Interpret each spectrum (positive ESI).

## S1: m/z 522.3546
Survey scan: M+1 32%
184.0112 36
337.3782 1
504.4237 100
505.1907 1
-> Ion formula probably C26H53NO7P+. This scan alone may not settle the call. Much of the strong signal is not assigned to this ion. It comes off at 92.7 min. CE 35.

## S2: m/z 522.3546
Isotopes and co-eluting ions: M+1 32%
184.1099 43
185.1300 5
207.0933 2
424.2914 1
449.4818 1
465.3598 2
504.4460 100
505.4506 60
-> Ion formula probably C26H53NO7P+. This scan alone may not settle the call. Much of the strong signal is not assigned to this ion. It comes off at 92.7 min. CE 35.

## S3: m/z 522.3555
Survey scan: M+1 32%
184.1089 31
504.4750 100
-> Ion formula probably C26H53NO7P+. This scan alone may not settle the call. Much of the strong signal is not assigned to this ion. It comes off at 92.8 min. CE 35.

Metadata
Listed for the study as a whole: Petroselinum crispum, blank sample
Acquired on: LTQ-FT (Thermo Fisher Scientific)
Sample: tissue: root; cultivar: Paramount; treatment: cultivation shelf grown, 34S labeled; organism: Petroselinum crispum
Project: LC-MS analysis of parsley
